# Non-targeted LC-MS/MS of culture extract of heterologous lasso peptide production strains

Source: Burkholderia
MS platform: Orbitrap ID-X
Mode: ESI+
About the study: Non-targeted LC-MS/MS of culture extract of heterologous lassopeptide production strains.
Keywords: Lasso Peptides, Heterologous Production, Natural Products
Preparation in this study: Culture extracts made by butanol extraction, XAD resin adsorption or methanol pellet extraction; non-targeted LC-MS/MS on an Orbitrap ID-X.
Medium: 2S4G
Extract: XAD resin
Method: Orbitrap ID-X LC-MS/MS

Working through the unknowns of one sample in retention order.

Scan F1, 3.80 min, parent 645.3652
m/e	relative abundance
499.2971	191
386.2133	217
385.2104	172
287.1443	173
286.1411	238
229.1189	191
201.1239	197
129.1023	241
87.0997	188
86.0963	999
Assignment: Ion C28H50N7O10+, likely [M+H]+ of C28H49N7O10; structure open. The selected precursor is its M+1 isotope peak.

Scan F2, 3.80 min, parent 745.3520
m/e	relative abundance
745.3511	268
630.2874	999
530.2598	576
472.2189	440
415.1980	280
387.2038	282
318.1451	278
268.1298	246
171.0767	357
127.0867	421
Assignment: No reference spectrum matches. No confident formula. By mass alone: 171.0767 C7H11N2O3+.

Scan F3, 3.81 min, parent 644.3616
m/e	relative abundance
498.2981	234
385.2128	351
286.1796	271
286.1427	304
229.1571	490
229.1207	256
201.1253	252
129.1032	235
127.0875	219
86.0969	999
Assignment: Ion C28H50N7O10+, likely [M+H]+ of C28H49N7O10; structure open.
Peaks: 286.1796: C18H24NO2+; 229.1571: C14H19N3+•; 201.1253: C12H15N3+•; 129.1032: C6H13N2O+; 86.0969: C5H12N+
